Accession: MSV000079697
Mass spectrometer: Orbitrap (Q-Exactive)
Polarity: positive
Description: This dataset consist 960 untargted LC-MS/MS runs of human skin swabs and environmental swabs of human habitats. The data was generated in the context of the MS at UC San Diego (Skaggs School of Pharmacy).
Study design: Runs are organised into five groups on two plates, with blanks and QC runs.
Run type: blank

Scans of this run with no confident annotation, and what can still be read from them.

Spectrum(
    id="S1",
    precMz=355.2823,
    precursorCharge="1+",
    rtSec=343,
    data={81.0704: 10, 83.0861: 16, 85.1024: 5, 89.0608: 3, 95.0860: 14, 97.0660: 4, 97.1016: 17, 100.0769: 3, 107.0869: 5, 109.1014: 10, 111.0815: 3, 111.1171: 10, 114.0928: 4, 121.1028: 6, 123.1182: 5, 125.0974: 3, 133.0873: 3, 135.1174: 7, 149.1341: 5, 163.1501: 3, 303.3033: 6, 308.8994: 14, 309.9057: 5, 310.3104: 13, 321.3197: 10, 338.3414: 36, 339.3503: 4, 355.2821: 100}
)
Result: By mass alone: 135.1174 C10H15+, 111.1171 C8H15+, 111.0815 C7H11O+, 109.1014 C8H13+, 97.1016 C7H13+, 95.0860 C7H11+, 83.0861 C6H11+, 81.0704 C6H9+.

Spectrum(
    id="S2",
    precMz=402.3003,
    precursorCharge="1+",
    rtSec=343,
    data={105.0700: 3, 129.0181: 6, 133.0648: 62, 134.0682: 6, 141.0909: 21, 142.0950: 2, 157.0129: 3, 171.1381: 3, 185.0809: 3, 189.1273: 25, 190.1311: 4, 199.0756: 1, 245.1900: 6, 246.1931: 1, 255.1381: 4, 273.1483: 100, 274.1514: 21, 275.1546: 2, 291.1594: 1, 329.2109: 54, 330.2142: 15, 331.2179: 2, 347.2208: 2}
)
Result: Ranked ion formulas (unconfirmed): C25H40NO3+ 0.86. The first would be C25H39NO3 as [M+H]+. Assuming C25H40NO3+: main product ions: 329.2109 C21H29O3+, 273.1483 C17H21O3+, 245.1900 C17H25O+, 189.1273 C13H17O+, 141.0909 C8H13O2+, 133.0648 C9H9O+.

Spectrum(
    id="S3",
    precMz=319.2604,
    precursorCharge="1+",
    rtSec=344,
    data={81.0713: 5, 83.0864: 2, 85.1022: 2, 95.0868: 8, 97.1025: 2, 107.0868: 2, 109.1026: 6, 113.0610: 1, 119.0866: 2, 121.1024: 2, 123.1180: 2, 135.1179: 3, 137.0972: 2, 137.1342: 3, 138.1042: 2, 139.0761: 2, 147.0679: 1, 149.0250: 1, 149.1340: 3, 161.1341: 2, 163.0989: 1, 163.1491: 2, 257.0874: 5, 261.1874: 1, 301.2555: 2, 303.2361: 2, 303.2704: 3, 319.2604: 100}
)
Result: Best ion formula, uncertain: C19H36NaO2+.

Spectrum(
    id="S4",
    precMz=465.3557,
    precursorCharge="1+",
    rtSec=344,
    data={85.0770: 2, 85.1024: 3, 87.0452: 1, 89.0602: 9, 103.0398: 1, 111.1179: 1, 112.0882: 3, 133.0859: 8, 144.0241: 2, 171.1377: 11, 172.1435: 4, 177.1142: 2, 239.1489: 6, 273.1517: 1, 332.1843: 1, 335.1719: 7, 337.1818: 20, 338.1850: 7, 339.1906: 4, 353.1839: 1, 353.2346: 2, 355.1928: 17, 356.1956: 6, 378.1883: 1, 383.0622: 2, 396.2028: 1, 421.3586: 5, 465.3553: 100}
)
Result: By mass alone: 111.1179 C8H15+, 103.0398 C4H7O3+, 89.0602 C4H9O2+, 85.0770 C4H9N2+. Often a marker: 89.0602 (polyethylene glycol unit); isomers are possible.

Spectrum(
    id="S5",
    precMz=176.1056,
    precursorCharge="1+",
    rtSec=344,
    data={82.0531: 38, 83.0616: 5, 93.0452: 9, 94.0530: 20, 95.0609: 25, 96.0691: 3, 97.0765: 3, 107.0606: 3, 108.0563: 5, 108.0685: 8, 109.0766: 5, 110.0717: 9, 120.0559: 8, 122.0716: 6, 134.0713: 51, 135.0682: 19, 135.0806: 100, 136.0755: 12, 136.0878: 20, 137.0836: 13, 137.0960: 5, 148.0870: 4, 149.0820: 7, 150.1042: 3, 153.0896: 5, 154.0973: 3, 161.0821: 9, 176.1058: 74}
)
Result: By mass alone: 134.0713 C7H8N3+, 122.0716 C6H8N3+, 120.0559 C6H6N3+, 110.0717 C5H8N3+, 109.0766 C6H9N2+.

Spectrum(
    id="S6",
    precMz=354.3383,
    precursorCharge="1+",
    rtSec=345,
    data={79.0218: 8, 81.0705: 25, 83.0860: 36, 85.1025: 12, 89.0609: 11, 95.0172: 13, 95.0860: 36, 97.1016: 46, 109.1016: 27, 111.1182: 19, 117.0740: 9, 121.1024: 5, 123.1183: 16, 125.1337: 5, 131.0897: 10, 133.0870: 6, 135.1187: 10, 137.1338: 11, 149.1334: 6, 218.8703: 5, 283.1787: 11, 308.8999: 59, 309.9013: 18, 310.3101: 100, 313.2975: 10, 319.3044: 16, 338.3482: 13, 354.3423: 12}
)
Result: By mass alone: 149.1334 C11H17+, 133.0870 C6H13O3+, 109.1016 C8H13+, 97.1016 C7H13+, 95.0860 C7H11+, 83.0860 C6H11+, 81.0705 C6H9+.

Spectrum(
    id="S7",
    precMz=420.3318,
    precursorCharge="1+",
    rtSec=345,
    data={85.1023: 4, 89.0602: 5, 95.0867: 1, 100.0765: 3, 109.1022: 1, 110.0725: 1, 112.0885: 1, 123.1180: 1, 127.1135: 4, 133.0873: 4, 149.0232: 8, 156.1381: (16, "C9H18NO+"), 171.1174: 4, 171.1378: (100, "C10H19O2+"), 172.1414: 12, 195.1090: 1, 195.1257: 5, 295.1374: 1, 315.1615: 8, 333.1727: 6, 335.1744: 5, 337.1867: 3, 355.1980: 3, 357.2089: 12, 358.2146: 3, 375.2201: 3, 375.2573: 7, 377.3297: 1}
)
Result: Ion C22H46NO6+, likely [M+NH4]+ of C22H42O6; structure open. Confidence 0.85.
Chance of each structure for C22H42O6 [M+NH4]+: 2-[2-(2-octanoyloxyethoxy)ethoxy]ethyl octanoate, CCCCCCCC(=O)OCCOCCOCCOC(=O)CCCCCCC: 0.18; Triethylene glycol bis(2-ethylhexanoate), CCCCC(CC)C(=O)OCCOCCOCCOC(=O)C(CC)CCCC: 0.05; Span 40, CCCCCCCCCCCCCCCC(=O)OCC(O)C1OCC(O)C1O: 0.04; not listed: 0.73

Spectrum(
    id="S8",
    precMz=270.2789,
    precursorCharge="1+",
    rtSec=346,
    data={81.0712: 1, 83.0868: 1, 85.1023: 1, 88.0768: 1, 95.0869: 2, 97.1024: 1, 102.0916: (2, "C5H12NO+"), 109.1016: (2, "C8H13+"), 111.0816: (1, "C7H11O+"), 116.1084: 1, 123.1180: (1, "C9H15+"), 145.1030: 1, 147.0813: 1, 157.1032: 1, 158.1539: (15, "C9H20NO+"), 159.1593: 2, 169.1030: 1, 171.1185: 1, 175.1496: 1, 187.1144: 1, 197.1349: 1, 215.1452: 1, 228.1544: 1, 229.1224: 1, 229.1616: 1, 253.1986: 1, 257.1903: 2, 270.2790: (100, "C17H36NO+ precursor")}
)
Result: Ion C17H36NO+, likely [M+H]+ of C17H35NO; structure open. Confidence 0.89.
Chance of each structure for C17H35NO [M+H]+: N-octylnonanamide, CCCCCCCCNC(=O)CCCCCCCC: 0.27; 7-methyl-N-octyloctanamide, CCCCCCCCNC(=O)CCCCCC(C)C: 0.04; not listed: 0.69

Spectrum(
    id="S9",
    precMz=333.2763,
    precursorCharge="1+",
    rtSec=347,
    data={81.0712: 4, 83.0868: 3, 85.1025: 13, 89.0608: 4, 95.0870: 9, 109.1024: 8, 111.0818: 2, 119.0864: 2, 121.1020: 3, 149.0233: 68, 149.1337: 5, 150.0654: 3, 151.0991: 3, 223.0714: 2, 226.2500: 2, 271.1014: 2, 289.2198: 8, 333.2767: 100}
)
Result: Composition C20H38NaO2+; not identified further. Another ion of the same compound would help confirm this.

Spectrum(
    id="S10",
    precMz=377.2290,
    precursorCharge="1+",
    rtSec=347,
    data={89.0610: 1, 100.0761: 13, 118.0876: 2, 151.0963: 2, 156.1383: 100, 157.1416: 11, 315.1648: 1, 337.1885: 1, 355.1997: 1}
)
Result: By mass alone: 100.0761 C5H10NO+. Ranked ion formulas (unconfirmed): C17H33N2O7+ 0.12.

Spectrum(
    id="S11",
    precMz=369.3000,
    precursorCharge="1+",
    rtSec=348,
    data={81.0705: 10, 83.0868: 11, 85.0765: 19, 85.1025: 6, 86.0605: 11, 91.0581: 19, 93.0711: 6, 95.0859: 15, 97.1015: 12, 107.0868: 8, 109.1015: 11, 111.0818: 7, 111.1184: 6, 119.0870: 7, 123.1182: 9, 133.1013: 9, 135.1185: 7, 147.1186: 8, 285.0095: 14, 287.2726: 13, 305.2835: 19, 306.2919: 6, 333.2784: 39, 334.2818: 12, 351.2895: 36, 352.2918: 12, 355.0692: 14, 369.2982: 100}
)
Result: Losses from the precursor: H2O to 351.2895. By mass alone: 133.1013 C10H13+, 109.1015 C8H13+, 97.1015 C7H13+, 95.0859 C7H11+, 86.0605 C4H8NO+, 85.0765 C4H9N2+, 81.0705 C6H9+.

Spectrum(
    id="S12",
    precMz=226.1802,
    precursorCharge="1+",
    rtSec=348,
    data={79.0548: (16, "C6H7+"), 81.0705: (79, "C6H9+"), 83.0861: (33, "C6H11+"), 93.0703: (30, "C7H9+"), 95.0860: (100, "C7H11+"), 97.0652: (17, "C6H9O+"), 97.1016: (22, "C7H13+"), 107.0859: (46, "C8H11+"), 109.1016: (45, "C8H13+"), 110.0716: 19, 111.0807: (19, "C7H11O+"), 117.9800: 49, 119.9753: 22, 121.1012: (23, "C9H13+"), 131.0857: (28, "C10H11+ (C3H13NO2 lost)"), 133.1012: (16, "C10H13+ (C3H11NO2 lost)"), 147.1168: (20, "C11H15+ (C2H9NO2 lost)"), 149.1344: 20, 161.9695: 56, 163.1483: (28, "C12H19+ (CH5NO2 lost)"), 163.9649: 31, 173.1324: (67, "C13H17+ (2 H2O + NH3 lost)"), 175.1482: 35, 180.1746: (18, "C12H22N+ (CH2O2 lost)"), 191.1433: (19, "C13H19O+ (H2O + NH3 lost)"), 193.1587: 19, 209.1536: (25, "C13H21O2+ (NH3 lost)"), 226.1802: (41, "C13H24NO2+ precursor")}
)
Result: Composition C13H24NO2+; not identified further. This scan alone may not settle the call. Confidence 0.93.

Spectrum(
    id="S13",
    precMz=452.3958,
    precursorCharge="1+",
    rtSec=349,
    data={83.0865: 3, 85.0772: 10, 85.1026: 12, 89.0602: 100, 90.0641: 3, 95.0867: 3, 97.1024: (4, "C7H13+"), 133.0859: 57, 134.0906: 3, 149.0253: 10, 151.0983: 4, 156.1396: 3, 177.0995: 2, 177.1138: 11, 195.1254: 4, 239.1492: (29, "C10H23O6+"), 251.0397: 2, 363.2014: 2, 365.2134: 16, 370.2101: 3, 383.1852: 2, 383.2315: 13, 384.2342: 3, 388.0318: 2, 413.2640: 14, 435.3680: (24, "C24H51O6+ (NH3 lost)"), 436.3758: 4, 447.3592: 3}
)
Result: Tentatively CCCCCCCCCCCCCCOCCOCCOCCOCCOCCO or a related isomer (C24H50O6, [M+NH4]+). Likely class: Organooxygen compounds. Confidence 0.55.
Chance of each structure for C24H50O6 [M+NH4]+: CCCCCCCCCCCCCCOCCOCCOCCOCCOCCO: 0.55; not listed: 0.45

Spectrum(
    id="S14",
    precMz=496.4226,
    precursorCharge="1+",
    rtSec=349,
    data={79.9400: 3, 85.0772: 11, 85.1023: (12, "C6H13+"), 89.0603: 100, 97.1019: 4, 112.0872: 48, 124.0232: 3, 128.0835: 4, 133.0861: 58, 145.8938: 3, 171.0151: 4, 177.1141: 13, 283.1747: (26, "C12H27O7+"), 285.2821: 5, 479.4021: 20}
)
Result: Ion C26H58NO7+, likely [M+NH4]+ of C26H54O7; structure open. This scan alone may not settle the call. Confidence 0.77.
Chance of each structure for C26H54O7 [M+NH4]+: 3,6,9,12,15,18-Hexaoxadotriacontan-1-ol, CCCCCCCCCCCCCCOCCOCCOCCOCCOCCOCCO: 0.25; CCCCCCCCCCCCC(C)OCCOCCOCCOCCOCCOCCO (in silico): 0.05; not listed: 0.70

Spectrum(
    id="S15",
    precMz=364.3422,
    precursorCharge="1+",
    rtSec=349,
    data={81.0708: (5, "C6H9+"), 83.0866: (5, "C6H11+"), 85.0771: 5, 85.1018: (21, "C6H13+"), 89.0603: 100, 95.0811: 3, 95.0869: 14, 97.1023: (4, "C7H13+"), 98.9852: 6, 109.1022: (5, "C8H13+"), 110.0715: 42, 111.1184: 5, 112.0879: 6, 121.1025: 3, 123.1178: (6, "C9H15+"), 133.0862: 29, 135.1180: 4, 147.1178: 4, 149.1337: 4, 151.0965: (76, "C6H15O4+"), 152.1008: 4, 257.2278: 4, 303.2374: 12, 319.1616: 3, 319.2281: 5, 323.1681: 6, 325.2763: 4, 347.3214: 15}
)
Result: Tentatively 2-[2-(2-tetradecoxyethoxy)ethoxy]ethanol, CCCCCCCCCCCCCCOCCOCCOCCO or a related isomer (C20H42O4, [M+NH4]+). Likely class: Organooxygen compounds. Confidence 0.57.
Chance of each structure for C20H42O4 [M+NH4]+: 2-[2-(2-tetradecoxyethoxy)ethoxy]ethanol, CCCCCCCCCCCCCCOCCOCCOCCO: 0.57; not listed: 0.43

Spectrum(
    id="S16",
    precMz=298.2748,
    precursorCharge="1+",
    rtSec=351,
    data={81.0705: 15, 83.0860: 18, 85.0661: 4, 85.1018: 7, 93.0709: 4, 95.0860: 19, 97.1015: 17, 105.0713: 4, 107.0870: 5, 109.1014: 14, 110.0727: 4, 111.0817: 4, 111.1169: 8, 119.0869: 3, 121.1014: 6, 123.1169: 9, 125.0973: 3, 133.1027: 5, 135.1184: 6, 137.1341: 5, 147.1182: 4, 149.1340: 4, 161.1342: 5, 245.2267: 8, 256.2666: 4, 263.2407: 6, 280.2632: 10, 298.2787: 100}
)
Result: Ranked ion formulas (unconfirmed): C18H36NO2+ 0.86. The first would be C18H35NO2 as [M+H]+. Assuming C18H36NO2+: assigned ions: 280.2632 C18H34NO+, 245.2267 C18H29+, 147.1182 C11H15+, 125.0973 C8H13O+, 123.1169 C9H15+, 121.1014 C9H13+, 111.1169 C8H15+, 109.1014 C8H13+, 97.1015 C7H13+, 95.0860 C7H11+, 93.0709 C7H9+, 85.1018 C6H13+, 83.0860 C6H11+, 81.0705 C6H9+.

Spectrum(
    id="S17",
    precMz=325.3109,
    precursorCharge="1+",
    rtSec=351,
    data={81.0704: (54, "C6H9+"), 83.0861: (48, "C6H11+"), 85.0653: (18, "C5H9O+"), 85.1024: 14, 95.0859: (74, "C7H11+"), 97.1016: (61, "C7H13+"), 99.0816: (13, "C6H11O+"), 101.0609: (9, "C5H9O2+"), 107.0868: 12, 109.1016: (58, "C8H13+"), 110.0723: 6, 111.1172: (30, "C8H15+"), 121.1027: 20, 123.1168: (34, "C9H15+"), 135.1187: 17, 137.0831: 6, 137.1341: 16, 149.1344: 15, 151.1496: 12, 163.1491: (5, "C12H19+"), 165.1652: (10, "C12H21+"), 233.9033: 12, 261.8983: 16, 284.2944: 36, 285.3008: 6, 289.2922: 6, 307.2324: 14, 325.3094: (100, "C21H41O2+ precursor")}
)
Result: Ion C21H41O2+, likely [M+H]+ of C21H40O2; structure open. Confidence 0.75.

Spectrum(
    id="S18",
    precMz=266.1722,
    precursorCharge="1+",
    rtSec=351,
    data={81.0711: (12, "C6H9+"), 83.0868: 8, 85.0771: 4, 85.1022: (4, "C6H13+"), 89.0606: 4, 95.0862: (16, "C7H11+"), 97.0660: (3, "C6H9O+"), 97.1026: 7, 98.9846: 78, 107.0870: 7, 109.1026: 11, 110.0731: 7, 111.0812: (4, "C7H11O+"), 111.1181: 3, 112.0884: 4, 121.1022: (4, "C9H13+"), 123.1184: 3, 124.0879: 4, 133.0879: 7, 138.1033: 3, 155.0479: 7, 181.0069: 4, 185.0840: 3, 195.1229: 14, 223.1196: 3, 225.1317: 8, 227.1068: 4, 266.1725: (100, "C13H25NNaO3+ precursor")}
)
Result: Best ion formula, uncertain: C13H25NNaO3+. Another ion of the same compound would help confirm this. Confidence 0.89.

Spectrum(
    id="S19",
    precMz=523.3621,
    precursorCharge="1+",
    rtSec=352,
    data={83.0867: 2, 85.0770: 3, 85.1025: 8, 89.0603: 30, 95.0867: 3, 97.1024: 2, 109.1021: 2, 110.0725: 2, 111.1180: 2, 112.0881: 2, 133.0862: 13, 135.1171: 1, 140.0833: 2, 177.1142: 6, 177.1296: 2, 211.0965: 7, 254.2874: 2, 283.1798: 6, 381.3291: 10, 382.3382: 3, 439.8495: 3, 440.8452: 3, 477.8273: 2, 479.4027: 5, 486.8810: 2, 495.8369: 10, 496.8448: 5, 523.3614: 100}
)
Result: Best ion formula, uncertain: C28H52NaO7+. Another ion of the same compound would help confirm this.
